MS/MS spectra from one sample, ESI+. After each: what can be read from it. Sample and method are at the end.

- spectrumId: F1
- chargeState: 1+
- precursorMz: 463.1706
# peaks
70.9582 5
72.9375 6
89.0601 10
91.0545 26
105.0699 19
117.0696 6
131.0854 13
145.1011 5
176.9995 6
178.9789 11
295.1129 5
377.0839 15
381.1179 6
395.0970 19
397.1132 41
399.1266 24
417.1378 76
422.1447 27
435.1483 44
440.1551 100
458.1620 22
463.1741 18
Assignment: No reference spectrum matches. No formula scored well. Small ions: 131.0854 C10H11+, 117.0696 C9H9+, 105.0699 C8H9+, 91.0545 C7H7+, 89.0601 C4H9O2+. Possible markers: 91.0545 (benzyl or tropylium). Eluted at 141 s.

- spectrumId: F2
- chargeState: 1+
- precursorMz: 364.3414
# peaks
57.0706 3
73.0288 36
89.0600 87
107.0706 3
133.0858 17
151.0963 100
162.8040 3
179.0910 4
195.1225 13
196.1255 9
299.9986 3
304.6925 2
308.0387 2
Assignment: Ion C20H46NO4+, likely [M+NH4]+ of C20H42O4; structure open. Likely class: Organooxygen compounds. (p = 0.77). Eluted at 142 s.
Peak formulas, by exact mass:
73.0288 = C3H5O2+
151.0963 = C6H15O4+
Structure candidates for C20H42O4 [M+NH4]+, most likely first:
2-[2-(2-tetradecoxyethoxy)ethoxy]ethanol, CCCCCCCCCCCCCCOCCOCCOCCO 0.51
2-[2-(2-tetradecan-2-yloxyethoxy)ethoxy]ethanol, CCCCCCCCCCCCC(C)OCCOCCOCCO 0.05
none of these 0.44

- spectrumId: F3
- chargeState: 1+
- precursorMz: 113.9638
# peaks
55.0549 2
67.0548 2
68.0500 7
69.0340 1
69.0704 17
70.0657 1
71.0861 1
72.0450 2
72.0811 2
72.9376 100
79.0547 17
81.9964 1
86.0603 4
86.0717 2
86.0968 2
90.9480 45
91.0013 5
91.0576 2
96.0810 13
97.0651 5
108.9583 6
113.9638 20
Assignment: Probably not a sample metabolite as such: iron adduct ion, FeC2H4NO+. (p = 0.97). Eluted at 142 s.

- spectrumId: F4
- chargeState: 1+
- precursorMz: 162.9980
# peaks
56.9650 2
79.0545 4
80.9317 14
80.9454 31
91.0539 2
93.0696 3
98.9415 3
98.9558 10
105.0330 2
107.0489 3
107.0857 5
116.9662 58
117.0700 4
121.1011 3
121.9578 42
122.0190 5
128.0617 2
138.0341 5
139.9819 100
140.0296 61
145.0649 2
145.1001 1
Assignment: Reads as inorganic or metal-containing ion. This scan alone may not settle the call. (p = 0.78). Eluted at 143 s.

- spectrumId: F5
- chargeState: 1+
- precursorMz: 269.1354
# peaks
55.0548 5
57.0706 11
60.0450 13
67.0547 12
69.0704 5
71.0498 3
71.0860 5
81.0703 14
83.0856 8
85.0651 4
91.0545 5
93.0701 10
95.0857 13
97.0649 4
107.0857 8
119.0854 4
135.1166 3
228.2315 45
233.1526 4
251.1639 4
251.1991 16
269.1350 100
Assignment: Tentative composition C12H22NaO5+. (p = 0.59). Eluted at 143 s.
Peak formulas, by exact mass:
55.0548 = C4H7+
57.0706 = C4H9+
67.0547 = C5H7+
69.0704 = C5H9+
71.0498 = C4H7O+
71.0860 = C5H11+
81.0703 = C6H9+
83.0856 = C6H11+
85.0651 = C5H9O+
91.0545 = C7H7+
93.0701 = C7H9+
95.0857 = C7H11+
97.0649 = C6H9O+
107.0857 = C8H11+
119.0854 = C9H11+
135.1166 = C10H15+
269.1350 = C12H22NaO5+ precursor

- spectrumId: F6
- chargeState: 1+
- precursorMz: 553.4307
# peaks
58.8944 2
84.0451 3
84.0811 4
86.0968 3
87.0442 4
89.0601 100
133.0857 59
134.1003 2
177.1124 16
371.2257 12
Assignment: Ion C29H61O9+, likely [M+H]+ of C29H60O9; structure open. (p = 0.82). Eluted at 143 s.
Peak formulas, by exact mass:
89.0601 = C4H9O2+
133.0857 = C6H13O3+
177.1124 = C8H17O4+
Structure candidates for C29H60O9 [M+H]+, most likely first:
CCCCCCCCCCCC(C)OCCOCCOCCOCCOCCOCCOCCOCCO 0.14
CCCCCCCCCCCCCOCCOCCOCCOCCOCCOCCOCCOCCO 0.11
none of these 0.75

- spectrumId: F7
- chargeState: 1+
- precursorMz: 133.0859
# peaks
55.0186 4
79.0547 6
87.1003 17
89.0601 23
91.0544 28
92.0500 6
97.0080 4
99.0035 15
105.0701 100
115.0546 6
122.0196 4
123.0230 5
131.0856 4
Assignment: Ion formula C6H13O3+; adduct and structure open. May be an in-source fragment. Some main peaks are unassigned, so the spectrum may be mixed. Eluted at 143 s.

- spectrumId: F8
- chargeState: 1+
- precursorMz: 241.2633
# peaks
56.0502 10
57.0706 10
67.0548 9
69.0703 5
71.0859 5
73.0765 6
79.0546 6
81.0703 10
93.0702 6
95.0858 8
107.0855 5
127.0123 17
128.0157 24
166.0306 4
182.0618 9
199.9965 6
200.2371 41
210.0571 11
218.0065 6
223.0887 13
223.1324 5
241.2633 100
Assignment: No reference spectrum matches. No formula scored well. Small ions: 73.0765 C3H9N2+, 71.0859 C5H11+, 69.0703 C5H9+, 57.0706 C4H9+. Eluted at 145 s.

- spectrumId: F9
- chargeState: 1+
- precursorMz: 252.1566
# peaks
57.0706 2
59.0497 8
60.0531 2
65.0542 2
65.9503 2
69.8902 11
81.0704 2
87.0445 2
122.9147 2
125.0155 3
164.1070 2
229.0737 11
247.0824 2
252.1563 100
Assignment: Ion formula C12H23NNaO3+; adduct and structure open. Another ion of the same compound would help confirm this. Eluted at 147 s.

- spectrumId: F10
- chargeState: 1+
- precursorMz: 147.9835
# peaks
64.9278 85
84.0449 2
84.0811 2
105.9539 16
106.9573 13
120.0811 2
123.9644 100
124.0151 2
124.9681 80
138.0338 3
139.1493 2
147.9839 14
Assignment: Reads as inorganic or metal-containing ion. (p = 0.80). Eluted at 149 s.

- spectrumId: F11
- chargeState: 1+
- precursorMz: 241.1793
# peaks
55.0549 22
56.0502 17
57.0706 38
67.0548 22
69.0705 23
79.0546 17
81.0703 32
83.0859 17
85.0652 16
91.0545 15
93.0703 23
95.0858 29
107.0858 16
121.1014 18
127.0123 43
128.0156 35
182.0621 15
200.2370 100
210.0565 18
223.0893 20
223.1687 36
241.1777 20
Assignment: Tentative composition C14H25O3+. (p = 0.70). Eluted at 149 s.
Peak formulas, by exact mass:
55.0549 = C4H7+
57.0706 = C4H9+
67.0548 = C5H7+
69.0705 = C5H9+
79.0546 = C6H7+
81.0703 = C6H9+
83.0859 = C6H11+
85.0652 = C5H9O+
91.0545 = C7H7+
93.0703 = C7H9+
95.0858 = C7H11+
107.0858 = C8H11+
121.1014 = C9H13+
223.1687 = C14H23O2+
241.1777 = C14H25O3+ precursor

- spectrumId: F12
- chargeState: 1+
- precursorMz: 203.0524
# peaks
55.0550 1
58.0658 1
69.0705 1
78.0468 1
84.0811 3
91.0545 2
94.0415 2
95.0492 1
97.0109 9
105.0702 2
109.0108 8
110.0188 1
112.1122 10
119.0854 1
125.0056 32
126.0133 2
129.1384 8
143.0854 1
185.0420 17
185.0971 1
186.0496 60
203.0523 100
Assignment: Likely Diphenylsulfoxide, [O-][S+](c1ccccc1)c1ccccc1 (C12H10OS, [M+H]+). Likely class: Benzene and substituted derivatives. (p = 0.72). Eluted at 150 s.
Peak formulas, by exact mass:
97.0109 = C5H5S+
109.0108 = C6H5S+
125.0056 = C6H5OS+ (piece *[S+]([O-])c1ccccc1)
185.0420 = C12H9S+
186.0496 = C12H10S+•
203.0523 = C12H11OS+ precursor
Structure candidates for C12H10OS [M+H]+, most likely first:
Diphenylsulfoxide, [O-][S+](c1ccccc1)c1ccccc1 0.72
none of these 0.28

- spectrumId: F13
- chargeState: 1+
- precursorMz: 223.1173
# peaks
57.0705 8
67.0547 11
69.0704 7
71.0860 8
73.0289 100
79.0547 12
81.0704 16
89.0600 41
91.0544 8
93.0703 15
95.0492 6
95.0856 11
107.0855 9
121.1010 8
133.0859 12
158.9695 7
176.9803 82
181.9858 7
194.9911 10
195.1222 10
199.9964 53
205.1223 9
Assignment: [M+H]+ of C9H18O6; best candidate, uncertain: 2-[2-[2-(2-hydroxyethoxy)ethoxy]ethoxy]ethyl formate, O=COCCOCCOCCOCCO. (p = 0.69). Eluted at 151 s.
Peak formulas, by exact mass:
57.0705 = C4H9+
67.0547 = C5H7+
69.0704 = C5H9+
71.0860 = C5H11+
73.0289 = C3H5O2+
79.0547 = C6H7+
81.0704 = C6H9+
89.0600 = C4H9O2+
91.0544 = C7H7+
93.0703 = C7H9+
95.0492 = C6H7O+
95.0856 = C7H11+
107.0855 = C8H11+
133.0859 = C6H13O3+
195.1222 = C8H19O5+
Structure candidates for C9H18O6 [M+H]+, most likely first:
2-[2-[2-(2-hydroxyethoxy)ethoxy]ethoxy]ethyl formate, O=COCCOCCOCCOCCO 0.69
none of these 0.31

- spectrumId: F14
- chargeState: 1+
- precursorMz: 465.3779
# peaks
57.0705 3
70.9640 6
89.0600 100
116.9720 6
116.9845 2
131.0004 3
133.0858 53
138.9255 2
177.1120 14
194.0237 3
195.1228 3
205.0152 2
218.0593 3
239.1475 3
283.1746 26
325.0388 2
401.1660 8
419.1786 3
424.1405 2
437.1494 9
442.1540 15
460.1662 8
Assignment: Tentative composition C25H53O7+. Another ion of the same compound would help confirm this. (p = 0.79). Eluted at 152 s.
Peak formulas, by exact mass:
283.1746 = C12H27O7+

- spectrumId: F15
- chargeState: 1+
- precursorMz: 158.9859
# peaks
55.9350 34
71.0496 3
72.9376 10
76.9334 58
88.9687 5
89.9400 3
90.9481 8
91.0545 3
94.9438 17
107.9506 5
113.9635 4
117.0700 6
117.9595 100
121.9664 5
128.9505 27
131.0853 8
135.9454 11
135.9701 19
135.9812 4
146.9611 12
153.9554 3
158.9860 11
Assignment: Reads as inorganic or metal-containing ion. (p = 0.80). Eluted at 153 s.

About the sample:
MS platform: q-exactive plus
Study design: Left ventricles from mice chronically infected with Trypanosoma cruzi and from uninfected controls were divided into inner and outer wall sections. The study maps metabolite distribution across the ventricular wall in infected versus control hearts.
Run type: blank
Project: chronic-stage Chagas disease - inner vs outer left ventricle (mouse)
